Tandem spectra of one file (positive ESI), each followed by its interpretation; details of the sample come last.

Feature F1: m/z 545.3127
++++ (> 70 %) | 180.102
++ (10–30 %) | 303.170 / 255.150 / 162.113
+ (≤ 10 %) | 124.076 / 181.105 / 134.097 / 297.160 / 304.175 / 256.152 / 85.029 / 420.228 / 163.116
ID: Likely formula C32H40N4O4 ([M+H]+, ion C32H41N4O4+). Retention time: 4.4 min.
Peaks: 124.076 = C7H10NO+; 134.097 = C9H12N+; 162.113 = C7H16NO3+; 180.102 = C10H14NO2+; 255.150 = C16H19N2O+; 297.160 = C18H21N2O2+; 303.170 = C17H23N2O3+

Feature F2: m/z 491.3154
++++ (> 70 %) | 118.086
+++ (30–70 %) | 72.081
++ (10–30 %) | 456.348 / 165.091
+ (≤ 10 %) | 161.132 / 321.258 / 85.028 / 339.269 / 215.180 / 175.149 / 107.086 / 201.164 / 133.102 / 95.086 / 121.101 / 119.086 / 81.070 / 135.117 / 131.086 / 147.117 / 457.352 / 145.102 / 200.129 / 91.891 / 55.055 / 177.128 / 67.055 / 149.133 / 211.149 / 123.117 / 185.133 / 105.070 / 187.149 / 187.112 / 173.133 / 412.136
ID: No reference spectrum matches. Formula: undetermined. Fragments with one fitting formula: 161.132 C12H17+, 135.117 C10H15+, 133.102 C10H13+, 131.086 C10H11+, 121.101 C9H13+, 119.086 C9H11+, 118.086 C5H12NO2+, 107.086 C8H11+, 95.086 C7H11+, 85.028 C4H5O2+, 81.070 C6H9+, 72.081 C4H10N+. Retention time: 4.4 min.

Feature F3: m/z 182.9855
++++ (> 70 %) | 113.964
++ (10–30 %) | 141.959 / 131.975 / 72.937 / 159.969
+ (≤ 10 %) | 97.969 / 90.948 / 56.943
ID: Likely inorganic or metal-containing ion. Retention time: 4.4 min.

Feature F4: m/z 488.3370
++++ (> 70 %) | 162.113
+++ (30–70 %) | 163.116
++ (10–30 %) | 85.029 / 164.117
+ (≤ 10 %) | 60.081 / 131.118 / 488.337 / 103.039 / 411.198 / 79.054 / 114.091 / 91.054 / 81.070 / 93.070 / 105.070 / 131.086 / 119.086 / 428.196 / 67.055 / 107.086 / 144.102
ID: Tentatively the lipid CAR 22:6;O (C29H45NO5, [M+H]+). Retention time: 4.4 min.
Peaks: 60.081 = C3H10N+; 85.029 = C4H5O2+; 103.039 = C4H7O3+; 162.113 = C7H16NO3+; 488.337 = C29H46NO5+ precursor

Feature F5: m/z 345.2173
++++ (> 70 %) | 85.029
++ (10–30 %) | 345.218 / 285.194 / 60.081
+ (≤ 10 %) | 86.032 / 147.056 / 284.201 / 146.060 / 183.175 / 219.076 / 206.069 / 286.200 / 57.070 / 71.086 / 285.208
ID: Likely formula C20H28N2O3 ([M+H]+, ion C20H29N2O3+). A better scan would help confirm this. Retention time: 4.4 min.
Peaks: 60.081 = C3H10N+; 85.029 = C4H5O2+; 146.060 = C9H8NO+ loss of C11H21NO2; 147.056 = C8H7N2O+ loss of C12H22O2; 284.201 = C19H26NO+ loss of CH3NO2; 345.218 = C20H29N2O3+ precursor

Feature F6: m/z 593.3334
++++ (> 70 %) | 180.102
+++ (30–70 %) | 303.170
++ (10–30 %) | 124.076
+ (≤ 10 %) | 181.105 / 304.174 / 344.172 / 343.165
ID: Tentatively Urobilinogen, CCC1=C(C)C(Cc2[nH]c(Cc3[nH]c(CC4NC(=O)C(C)=C4CC)c(C)c3CCC(=O)O)c(CCC(=O)O)c2C)NC1=O (C33H44N4O6, [M+H]+). Likely class: Tetrapyrroles and derivatives. Retention time: 4.4 min.
Peaks: 124.076 = C7H10NO+; 180.102 = C10H14NO2+; 303.170 = C17H23N2O3+
Possible structures for C33H44N4O6 [M+H]+ (probability): Urobilinogen, CCC1=C(C)C(Cc2[nH]c(Cc3[nH]c(CC4NC(=O)C(C)=C4CC)c(C)c3CCC(=O)O)c(CCC(=O)O)c2C)NC1=O (0.65); CCC1=C(C)C(Cc2[nH]c(Cc3[nH]c(CC4NC(=O)C(CC)=C4C)c(C)c3CCC(=O)O)c(CCC(=O)O)c2C)NC1=O (0.06); something else (0.29)

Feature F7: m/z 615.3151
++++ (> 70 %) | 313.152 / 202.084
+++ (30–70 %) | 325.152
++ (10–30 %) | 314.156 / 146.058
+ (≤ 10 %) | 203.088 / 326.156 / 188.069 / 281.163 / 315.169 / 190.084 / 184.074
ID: Likely Urobilinogen, CCC1=C(C)C(Cc2[nH]c(Cc3[nH]c(CC4NC(=O)C(C)=C4CC)c(C)c3CCC(=O)O)c(CCC(=O)O)c2C)NC1=O (C33H44N4O6, [M+Na]+). Likely class: Tetrapyrroles and derivatives. Retention time: 4.4 min.
Peaks: 146.058 = C7H9NNaO+; 188.069 = C9H11NNaO2+; 202.084 = C10H13NNaO2+; 313.152 = C16H22N2NaO3+
Possible structures for C33H44N4O6 [M+Na]+ (probability): Urobilinogen, CCC1=C(C)C(Cc2[nH]c(Cc3[nH]c(CC4NC(=O)C(C)=C4CC)c(C)c3CCC(=O)O)c(CCC(=O)O)c2C)NC1=O (0.73); CCC1=C(C)C(Cc2[nH]c(Cc3[nH]c(CC4NC(=O)C(CC)=C4C)c(C)c3CCC(=O)O)c(CCC(=O)O)c2C)NC1=O (0.08); something else (0.19)

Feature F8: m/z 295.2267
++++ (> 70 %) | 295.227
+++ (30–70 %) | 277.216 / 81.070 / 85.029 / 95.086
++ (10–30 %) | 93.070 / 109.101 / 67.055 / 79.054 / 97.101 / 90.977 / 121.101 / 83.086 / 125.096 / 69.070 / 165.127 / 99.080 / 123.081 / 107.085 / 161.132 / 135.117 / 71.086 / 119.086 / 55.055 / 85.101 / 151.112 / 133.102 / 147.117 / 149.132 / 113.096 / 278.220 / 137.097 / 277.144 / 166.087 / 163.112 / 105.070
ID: Likely formula C18H30O3 ([M+H]+, ion C18H31O3+). Retention time: 4.5 min.
Peaks: 55.055 = C4H7+; 67.055 = C5H7+; 69.070 = C5H9+; 71.086 = C5H11+; 79.054 = C6H7+; 81.070 = C6H9+; 83.086 = C6H11+; 85.029 = C4H5O2+; 85.101 = C6H13+; 93.070 = C7H9+; 95.086 = C7H11+; 97.101 = C7H13+ loss of C11H18O3; 99.080 = C6H11O+ loss of C12H20O2; 105.070 = C8H9+ loss of C10H22O3; 107.085 = C8H11+ loss of C10H20O3; 109.101 = C8H13+ loss of C10H18O3; 113.096 = C7H13O+ loss of C11H18O2; 119.086 = C9H11+ loss of C9H20O3; 121.101 = C9H13+ loss of C9H18O3; 123.081 = C8H11O+ loss of C10H20O2; 125.096 = C8H13O+ loss of C10H18O2; 133.102 = C10H13+ loss of C8H18O3; 135.117 = C10H15+ loss of C8H16O3; 137.097 = C9H13O+ loss of C9H18O2; 147.117 = C11H15+ loss of C7H16O3; 149.132 = C11H17+ loss of C7H14O3; 151.112 = C10H15O+ loss of C8H16O2; 161.132 = C12H17+ loss of C6H14O3; 163.112 = C11H15O+ loss of C7H16O2; 165.127 = C11H17O+ loss of C7H14O2; 277.216 = C18H29O2+ loss of H2O; 295.227 = C18H31O3+ precursor

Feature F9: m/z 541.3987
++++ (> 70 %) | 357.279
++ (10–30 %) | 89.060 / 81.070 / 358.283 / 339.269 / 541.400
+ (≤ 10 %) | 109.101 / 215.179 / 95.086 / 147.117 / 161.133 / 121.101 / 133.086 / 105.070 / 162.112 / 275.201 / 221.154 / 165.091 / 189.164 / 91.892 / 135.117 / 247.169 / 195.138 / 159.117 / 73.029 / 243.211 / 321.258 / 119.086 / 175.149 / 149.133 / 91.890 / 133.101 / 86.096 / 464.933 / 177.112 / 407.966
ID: Likely formula C31H54N2O4 ([M+Na]+, ion C31H54N2NaO4+). Likely class: Steroids and steroid derivatives. Another ion of the same compound would help confirm this. Retention time: 4.5 min.
Peaks: 73.029 = C3H5O2+; 81.070 = C6H9+; 95.086 = C7H11+; 105.070 = C8H9+; 109.101 = C8H13+; 119.086 = C9H11+; 121.101 = C9H13+; 135.117 = C10H15+; 147.117 = C11H15+; 149.133 = C11H17+; 159.117 = C12H15+; 161.133 = C12H17+; 162.112 = C7H16NO3+; 165.091 = C10H13O2+; 175.149 = C13H19+; 189.164 = C14H21+; 195.138 = C12H19O2+; 215.179 = C16H23+; 221.154 = C14H21O2+; 243.211 = C18H27+; 247.169 = C16H23O2+; 275.201 = C18H27O2+; 339.269 = C24H35O+; 357.279 = C24H37O2+ loss of C7H17N2NaO2; 541.400 = C31H54N2NaO4+ precursor

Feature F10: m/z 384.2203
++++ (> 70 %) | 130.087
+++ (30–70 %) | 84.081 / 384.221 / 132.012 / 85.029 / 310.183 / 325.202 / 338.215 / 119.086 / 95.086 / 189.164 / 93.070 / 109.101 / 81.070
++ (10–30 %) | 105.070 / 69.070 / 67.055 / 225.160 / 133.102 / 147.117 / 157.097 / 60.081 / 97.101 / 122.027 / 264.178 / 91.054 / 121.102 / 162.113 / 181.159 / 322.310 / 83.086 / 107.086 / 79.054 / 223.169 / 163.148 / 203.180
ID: Best ion formula, uncertain: C20H34NO4S+. Retention time: 4.5 min.
Peaks: 60.081 = C3H10N+; 67.055 = C5H7+; 69.070 = C5H9+; 79.054 = C6H7+; 81.070 = C6H9+; 83.086 = C6H11+; 84.081 = C5H10N+; 85.029 = C4H5O2+; 91.054 = C7H7+; 93.070 = C7H9+; 95.086 = C7H11+; 97.101 = C7H13+; 105.070 = C8H9+; 107.086 = C8H11+; 109.101 = C8H13+; 119.086 = C9H11+; 121.102 = C9H13+; 122.027 = C3H8NO2S+; 130.087 = C6H12NO2+; 132.012 = C4H6NO2S+; 133.102 = C10H13+; 147.117 = C11H15+; 162.113 = C7H16NO3+; 163.148 = C12H19+; 181.159 = C12H21O+; 189.164 = C14H21+ loss of C6H13NO4S; 203.180 = C15H23+ loss of C5H11NO4S; 223.169 = C14H23O2+ loss of C6H11NO2S; 264.178 = C16H26NS+ loss of C4H8O4; 310.183 = C17H28NO2S+ loss of C3H6O2; 338.215 = C19H32NO2S+ loss of CH2O2; 384.221 = C20H34NO4S+ precursor

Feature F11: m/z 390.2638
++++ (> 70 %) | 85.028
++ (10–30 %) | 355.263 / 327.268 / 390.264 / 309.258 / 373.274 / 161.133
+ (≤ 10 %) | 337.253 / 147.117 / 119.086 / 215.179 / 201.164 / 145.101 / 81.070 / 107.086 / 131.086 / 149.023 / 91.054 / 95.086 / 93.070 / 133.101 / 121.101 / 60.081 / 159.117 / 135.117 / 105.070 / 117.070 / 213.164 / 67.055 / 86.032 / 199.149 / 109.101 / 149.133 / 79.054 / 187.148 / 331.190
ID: Best ion formula, uncertain: C23H36NO4+. A better scan would help confirm this. Retention time: 4.5 min.
Peaks: 60.081 = C3H10N+; 67.055 = C5H7+; 79.054 = C6H7+; 81.070 = C6H9+; 85.028 = C4H5O2+; 91.054 = C7H7+; 93.070 = C7H9+; 95.086 = C7H11+; 105.070 = C8H9+; 107.086 = C8H11+; 109.101 = C8H13+; 117.070 = C9H9+; 119.086 = C9H11+; 121.101 = C9H13+; 131.086 = C10H11+; 133.101 = C10H13+; 135.117 = C10H15+; 145.101 = C11H13+; 147.117 = C11H15+; 149.023 = C8H5O3+; 149.133 = C11H17+; 159.117 = C12H15+; 161.133 = C12H17+; 199.149 = C15H19+ loss of C8H17NO4; 201.164 = C15H21+ loss of C8H15NO4; 213.164 = C16H21+ loss of C7H15NO4; 215.179 = C16H23+ loss of C7H13NO4; 390.264 = C23H36NO4+ precursor

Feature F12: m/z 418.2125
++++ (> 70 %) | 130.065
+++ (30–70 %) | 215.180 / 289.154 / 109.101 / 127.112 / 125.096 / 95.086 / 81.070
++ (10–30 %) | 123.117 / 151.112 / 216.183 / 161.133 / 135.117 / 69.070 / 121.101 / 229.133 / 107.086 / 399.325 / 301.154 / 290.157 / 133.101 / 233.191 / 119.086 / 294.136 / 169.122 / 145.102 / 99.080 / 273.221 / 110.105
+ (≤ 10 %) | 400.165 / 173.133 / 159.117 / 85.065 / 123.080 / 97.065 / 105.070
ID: Likely formula C25H27N3O3 ([M+H]+, ion C25H28N3O3+). Retention time: 4.5 min.
Peaks: 69.070 = C5H9+; 81.070 = C6H9+; 85.065 = C5H9O+; 95.086 = C7H11+; 97.065 = C6H9O+; 99.080 = C6H11O+; 105.070 = C8H9+; 107.086 = C8H11+; 109.101 = C8H13+; 119.086 = C9H11+; 121.101 = C9H13+; 123.080 = C8H11O+; 123.117 = C9H15+; 125.096 = C8H13O+; 127.112 = C8H15O+; 130.065 = C9H8N+; 133.101 = C10H13+; 135.117 = C10H15+; 145.102 = C11H13+; 151.112 = C10H15O+; 159.117 = C12H15+; 161.133 = C12H17+; 169.122 = C10H17O2+; 173.133 = C13H17+; 215.180 = C16H23+; 229.133 = C14H17N2O+ loss of C11H11NO2; 289.154 = C16H21N2O3+ loss of C9H7N; 294.136 = C18H18N2O2+•; 301.154 = C17H21N2O3+ loss of C8H7N

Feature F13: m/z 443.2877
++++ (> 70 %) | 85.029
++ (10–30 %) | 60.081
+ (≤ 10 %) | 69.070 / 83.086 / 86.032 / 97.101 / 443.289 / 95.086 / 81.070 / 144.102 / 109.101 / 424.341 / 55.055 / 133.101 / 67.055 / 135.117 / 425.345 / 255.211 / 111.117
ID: Best ion formula, uncertain: C24H40N2NaO4+. Another ion of the same compound would help confirm this. Retention time: 4.6 min.
Peaks: 60.081 = C3H10N+; 69.070 = C5H9+; 81.070 = C6H9+; 83.086 = C6H11+; 85.029 = C4H5O2+; 95.086 = C7H11+; 97.101 = C7H13+; 443.289 = C24H40N2NaO4+ precursor

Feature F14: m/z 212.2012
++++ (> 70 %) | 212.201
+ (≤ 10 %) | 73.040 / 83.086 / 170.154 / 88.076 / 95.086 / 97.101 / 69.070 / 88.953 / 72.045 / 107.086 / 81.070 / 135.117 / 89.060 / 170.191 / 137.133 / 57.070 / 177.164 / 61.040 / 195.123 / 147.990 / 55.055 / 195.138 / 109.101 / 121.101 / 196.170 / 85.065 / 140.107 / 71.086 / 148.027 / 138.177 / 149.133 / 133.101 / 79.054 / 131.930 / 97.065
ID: Likely formula C13H25NO ([M+H]+, ion C13H26NO+). Retention time: 4.6 min.
Peaks: 55.055 = C4H7+ loss of C9H19NO; 57.070 = C4H9+ loss of C9H17NO; 69.070 = C5H9+ loss of C8H17NO; 71.086 = C5H11+ loss of C8H15NO; 72.045 = C3H6NO+ loss of C10H20; 79.054 = C6H7+ loss of C7H19NO; 81.070 = C6H9+ loss of C7H17NO; 83.086 = C6H11+ loss of C7H15NO; 85.065 = C5H9O+ loss of C8H17N; 88.076 = C4H10NO+ loss of C9H16; 95.086 = C7H11+ loss of C6H15NO; 97.065 = C6H9O+ loss of C7H17N; 97.101 = C7H13+ loss of C6H13NO; 107.086 = C8H11+ loss of C5H15NO; 109.101 = C8H13+ loss of C5H13NO; 135.117 = C10H15+ loss of C3H11NO; 137.133 = C10H17+ loss of C3H9NO; 140.107 = C8H14NO+ loss of C5H12; 149.133 = C11H17+ loss of C2H9NO; 170.154 = C10H20NO+ loss of C3H6; 170.191 = C11H24N+ loss of C2H2O; 177.164 = C13H21+ loss of H2O + NH3; 196.170 = C12H22NO+ loss of CH4; 212.201 = C13H26NO+ precursor
Possible structures for C13H25NO [M+H]+ (probability): N-Ethyl-4-menthane-3-carboxamide, CCNC(=O)C1CC(C)CCC1C(C)C (0.28); something else (0.72)

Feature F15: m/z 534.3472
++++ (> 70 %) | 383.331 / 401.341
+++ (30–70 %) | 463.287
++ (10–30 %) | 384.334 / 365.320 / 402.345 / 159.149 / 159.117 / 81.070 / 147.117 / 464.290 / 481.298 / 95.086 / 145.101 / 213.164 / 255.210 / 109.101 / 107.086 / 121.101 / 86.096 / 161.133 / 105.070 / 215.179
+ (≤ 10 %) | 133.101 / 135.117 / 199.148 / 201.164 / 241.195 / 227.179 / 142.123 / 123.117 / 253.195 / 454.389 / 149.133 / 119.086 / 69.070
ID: Likely formula C27H48O7S ([M+NH4]+, ion C27H52NO7S+). Retention time: 4.6 min.

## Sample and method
Organism: Homo sapiens
Acquired on: Q Exactive
Preparation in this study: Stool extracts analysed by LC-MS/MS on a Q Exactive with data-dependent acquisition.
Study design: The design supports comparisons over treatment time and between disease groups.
Material: feces
Clinical group: ulcerative colitis
Time: week 2
Title: Untargeted Metabolomics Samples UCSD
Repository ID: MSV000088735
